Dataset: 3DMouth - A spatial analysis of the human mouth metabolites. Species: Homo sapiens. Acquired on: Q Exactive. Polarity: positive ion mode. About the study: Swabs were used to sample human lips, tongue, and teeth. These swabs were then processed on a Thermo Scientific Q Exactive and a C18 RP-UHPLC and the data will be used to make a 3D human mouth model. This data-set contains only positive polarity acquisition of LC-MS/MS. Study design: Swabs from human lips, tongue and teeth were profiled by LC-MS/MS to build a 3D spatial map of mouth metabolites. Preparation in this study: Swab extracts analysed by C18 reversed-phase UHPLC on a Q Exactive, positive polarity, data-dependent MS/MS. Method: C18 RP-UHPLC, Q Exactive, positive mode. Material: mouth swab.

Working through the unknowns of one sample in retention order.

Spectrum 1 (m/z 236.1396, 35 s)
strong (>30%): 88.0762 [C4H10NO+] 207.1365 149.0709 [C8H9N2O+ loss of C4H9NO]
medium (5-30%): 213.9224 236.1417 [precursor] 155.0703 201.9228 208.1404 183.9148 203.9414
ID: Likely formula C12H17N3O2 ([M+H]+, ion C12H18N3O2+). A better scan would help confirm this. (p = 0.90).
Chance of each structure for C12H17N3O2 [M+H]+: 0.21 N-(3-amino-4-methylphenyl)morpholine-4-carboxamide, Cc1ccc(NC(=O)N2CCOCC2)cc1N | 0.04 N-(5-amino-2-methylphenyl)morpholine-4-carboxamide, Cc1ccc(N)cc1NC(=O)N1CCOCC1 | 0.75 none of these

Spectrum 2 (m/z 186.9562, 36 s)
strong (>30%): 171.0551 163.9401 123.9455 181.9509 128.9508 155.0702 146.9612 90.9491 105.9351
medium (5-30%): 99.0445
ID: Reads as inorganic or metal-containing ion. (p = 0.80)

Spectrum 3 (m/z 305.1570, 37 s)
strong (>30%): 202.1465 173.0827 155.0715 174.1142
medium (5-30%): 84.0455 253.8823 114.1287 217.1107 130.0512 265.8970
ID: Tentative composition C14H25O7+. Another ion of the same compound would help confirm this.

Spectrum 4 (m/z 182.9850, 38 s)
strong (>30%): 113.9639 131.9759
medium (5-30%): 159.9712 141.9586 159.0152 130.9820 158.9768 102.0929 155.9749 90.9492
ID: Reads as inorganic or metal-containing ion. (p = 0.80)

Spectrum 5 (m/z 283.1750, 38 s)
strong (>30%): 89.0602 [C4H9O2+ from *CCOCCO] 133.0876 152.0570
medium (5-30%): 239.1490 [C10H23O6+ loss of C2H4O] 203.0257 221.0359 185.0139 88.0768 116.1079 192.0793
ID: [M+H]+ of C12H26O7, probably Hexaethylene glycol, OCCOCCOCCOCCOCCOCCO. Class: Organooxygen compounds. (p = 0.76).
Chance of each structure for C12H26O7 [M+H]+: 0.76 Hexaethylene glycol, OCCOCCOCCOCCOCCOCCO | 0.24 none of these

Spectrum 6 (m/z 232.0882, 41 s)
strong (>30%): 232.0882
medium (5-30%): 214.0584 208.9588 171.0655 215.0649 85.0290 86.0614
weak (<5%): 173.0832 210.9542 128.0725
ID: Tentative composition C9H12N4NaO2+. What was isolated is the M+1 isotope of that ion. (p = 0.75)

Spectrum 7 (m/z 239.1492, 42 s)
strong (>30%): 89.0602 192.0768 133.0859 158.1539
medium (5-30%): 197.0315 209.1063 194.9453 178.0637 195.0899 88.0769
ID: Likely formula C10H22O6 ([M+H]+, ion C10H23O6+).

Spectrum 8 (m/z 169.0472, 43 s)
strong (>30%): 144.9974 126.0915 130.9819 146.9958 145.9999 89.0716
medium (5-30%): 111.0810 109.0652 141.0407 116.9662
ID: Tentative composition C6H10NaO4+. A better scan would help confirm this. Much of the strong signal is not assigned to this ion.

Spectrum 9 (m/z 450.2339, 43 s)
strong (>30%): 155.0702 433.2067 [C20H33O10+ loss of NH3]
medium (5-30%): 434.2105 173.0808 217.1073 [C10H17O5+] 389.1797 [C18H29O9+ loss of C2H7NO] 111.0443 [C6H7O2+] 156.0739 180.0610
weak (<5%): 174.0864
ID: [M+NH4]+ of C20H32O10, probably 1,4,7,14,17,20-hexaoxacyclohexacosane-8,13,21,26-tetrone, O=C1CCCCC(=O)OCCOCCOC(=O)CCCCC(=O)OCCOCCO1. Class: Carboxylic acids and derivatives. (p = 0.74).
Chance of each structure for C20H32O10 [M+NH4]+: 0.74 1,4,7,14,17,20-hexaoxacyclohexacosane-8,13,21,26-tetrone, O=C1CCCCC(=O)OCCOCCOC(=O)CCCCC(=O)OCCOCCO1 | 0.26 none of these

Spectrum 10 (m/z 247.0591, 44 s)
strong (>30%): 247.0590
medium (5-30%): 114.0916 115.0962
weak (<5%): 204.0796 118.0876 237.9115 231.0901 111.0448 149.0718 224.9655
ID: Tentative composition C9H12KN4O2+. Another ion of the same compound would help confirm this.

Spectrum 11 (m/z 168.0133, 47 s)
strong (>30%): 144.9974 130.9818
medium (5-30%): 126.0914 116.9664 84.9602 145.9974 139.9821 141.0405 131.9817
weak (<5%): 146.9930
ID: Reads as inorganic or metal-containing ion. A better scan would help confirm this. (p = 0.78)

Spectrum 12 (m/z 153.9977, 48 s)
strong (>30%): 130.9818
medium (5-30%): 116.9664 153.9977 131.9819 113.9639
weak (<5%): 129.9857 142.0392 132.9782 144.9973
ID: Reads as inorganic or metal-containing ion. (p = 0.80)

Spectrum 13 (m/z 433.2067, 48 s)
strong (>30%): 155.0702 433.2066 [precursor]
medium (5-30%): 173.0808 111.0443 [C6H7O2+] 217.1069 [C10H17O5+] 156.0737 389.1802 [C18H29O9+ loss of C2H4O] 83.0497 [C5H7O+]
weak (<5%): 129.0547 [C6H9O3+] 127.0754 [C7H11O2+]
ID: Tentatively 1,4,7,14,17,20-hexaoxacyclohexacosane-8,13,21,26-tetrone, O=C1CCCCC(=O)OCCOCCOC(=O)CCCCC(=O)OCCOCCO1 (C20H32O10, [M+H]+). Class: Carboxylic acids and derivatives. (p = 0.67).
Chance of each structure for C20H32O10 [M+H]+: 0.67 1,4,7,14,17,20-hexaoxacyclohexacosane-8,13,21,26-tetrone, O=C1CCCCC(=O)OCCOCCOC(=O)CCCCC(=O)OCCOCCO1 | 0.33 none of these

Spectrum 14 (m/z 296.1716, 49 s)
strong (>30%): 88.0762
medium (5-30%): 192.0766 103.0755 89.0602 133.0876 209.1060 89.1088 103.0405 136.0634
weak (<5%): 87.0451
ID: Tentative formulas, best first: C12H26NO7+, score 0.38; C13H22N5O3+, score 0.23. Low-mass fragments fit 89.1088 C4H13N2+, 89.0602 C4H9O2+, 88.0762 C4H10NO+. Commonly read as 89.0602 (polyethylene glycol unit), though other structures fit.

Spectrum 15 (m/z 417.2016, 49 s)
strong (>30%): 192.0767 [C9H10N3O2+] 209.1033 [C9H13N4O2+]
medium (5-30%): 140.0700 193.0824 173.0829
weak (<5%): 111.0456 [C6H7O2+] 289.0457 [C9H5N8O4+] 285.1688 155.0714 210.1059
ID: Tentative composition C18H25N8O4+. Another ion of the same compound would help confirm this. (p = 0.68)

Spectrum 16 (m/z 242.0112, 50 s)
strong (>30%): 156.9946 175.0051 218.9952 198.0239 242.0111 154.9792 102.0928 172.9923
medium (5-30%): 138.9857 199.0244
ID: Reads as iron adduct ion (FeC8H12NO4+). (p = 0.91)

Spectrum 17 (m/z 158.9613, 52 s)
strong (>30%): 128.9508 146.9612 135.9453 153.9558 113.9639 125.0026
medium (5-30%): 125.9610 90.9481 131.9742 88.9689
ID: Reads as inorganic or metal-containing ion. (p = 0.80)

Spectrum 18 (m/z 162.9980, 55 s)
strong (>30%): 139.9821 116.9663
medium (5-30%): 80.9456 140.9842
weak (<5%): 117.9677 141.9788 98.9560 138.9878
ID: Reads as inorganic or metal-containing ion. (p = 0.80)

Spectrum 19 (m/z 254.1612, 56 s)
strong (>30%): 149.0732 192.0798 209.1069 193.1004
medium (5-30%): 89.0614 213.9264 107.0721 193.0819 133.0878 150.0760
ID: Low-mass fragments fit 89.0614 C4H9O2+. Commonly read as 89.0614 (polyethylene glycol unit), though other structures fit.

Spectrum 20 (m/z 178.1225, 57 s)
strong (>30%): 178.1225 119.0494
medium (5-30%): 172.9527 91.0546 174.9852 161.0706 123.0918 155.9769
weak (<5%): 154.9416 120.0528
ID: Composition C11H16NO+; not identified further.

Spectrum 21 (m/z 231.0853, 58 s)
strong (>30%): 231.0888
medium (5-30%): 214.0586 [C9H9N3NaO2+ loss of NH3] 208.9590
weak (<5%): 171.0677 [C9H7N4+ loss of H5NaO2] 84.9610 178.9511 87.0454 [C4H7O2+] 192.9134 173.0828 155.0713
ID: Likely formula C9H12N4O2 ([M+Na]+, ion C9H12N4NaO2+). A better scan would help confirm this. (p = 0.82)

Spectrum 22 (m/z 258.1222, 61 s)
strong (>30%): 258.1229 [precursor] 155.0702 114.0918 [C6H12NO+] 87.0446 [C4H7O2+] 123.1183 [C9H15+]
medium (5-30%): 215.0941 234.9538 111.0452 [C6H7O2+] 84.0818 [C5H10N+] 140.0693
ID: Likely formula C12H17N3O2 ([M+Na]+, ion C12H17N3NaO2+). Another ion of the same compound would help confirm this. (p = 0.89)

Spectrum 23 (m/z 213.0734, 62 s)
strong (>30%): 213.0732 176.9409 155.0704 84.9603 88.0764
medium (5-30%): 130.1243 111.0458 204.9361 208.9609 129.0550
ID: Tentative composition C8H14NaO5+. A better scan would help confirm this.

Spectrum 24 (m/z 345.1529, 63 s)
strong (>30%): 345.1523 [precursor]
medium (5-30%): 89.0601 [C4H9O2+] 155.0726 102.0925 173.0822 133.0867
weak (<5%): 217.1094 [C10H17O5+] 140.0695 338.7791 176.0997
ID: Composition C16H25O8+; not identified further. A better scan would help confirm this. (p = 0.92)

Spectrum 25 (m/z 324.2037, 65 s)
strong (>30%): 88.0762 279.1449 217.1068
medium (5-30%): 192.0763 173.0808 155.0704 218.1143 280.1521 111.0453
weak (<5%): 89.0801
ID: Tentative formulas, best first: C14H30NO7+, score 0.14. Neutral losses: C2H7N to 279.1449. Low-mass fragments fit 88.0762 C4H10NO+.

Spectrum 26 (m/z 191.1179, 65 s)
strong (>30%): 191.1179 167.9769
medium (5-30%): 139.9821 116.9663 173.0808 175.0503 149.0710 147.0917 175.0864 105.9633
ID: Tentative composition C11H15N2O+. A better scan would help confirm this.

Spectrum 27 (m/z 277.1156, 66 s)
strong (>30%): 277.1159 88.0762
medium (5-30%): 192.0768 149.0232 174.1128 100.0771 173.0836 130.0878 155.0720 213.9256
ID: Tentative formulas, best first: C14H17N2O4+, score 0.10. Low-mass fragments fit 88.0762 C4H10NO+.

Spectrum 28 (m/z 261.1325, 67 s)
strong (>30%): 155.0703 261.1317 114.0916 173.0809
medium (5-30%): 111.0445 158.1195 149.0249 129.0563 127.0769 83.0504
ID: Reads as magnesium adduct ion (MgC12H19N3O2+). (p = 0.65)

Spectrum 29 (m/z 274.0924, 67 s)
strong (>30%): 274.0895 [precursor] 188.0794 257.0640 [C10H10N4NaO3+ loss of NH3] 214.0590 [C9H9N3NaO2+ loss of CH4N2O]
medium (5-30%): 231.0890 217.1073 114.0926 [C6H12NO+] 87.0452 [C4H7O2+] 100.0770 [C5H10NO+] 247.0530
ID: Likely formula C10H13N5O3 ([M+Na]+, ion C10H13N5NaO3+). Another ion of the same compound would help confirm this. (p = 0.81)

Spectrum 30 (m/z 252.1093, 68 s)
strong (>30%): 192.0766 [C9H10N3O2+ loss of CH4N2O] 191.0843 235.0827 [C10H11N4O3+ loss of NH3] 103.0769 [C5H11O2+] 208.1112 89.0602 [C4H9O2+]
medium (5-30%): 175.0503 [C9H7N2O2+ loss of CH7N3O] 209.1035 [C9H13N4O2+ loss of HNCO] 149.0730 [C8H9N2O+] 87.0454 [C4H7O2+]
ID: Likely formula C10H13N5O3 ([M+H]+, ion C10H14N5O3+). (p = 0.86)
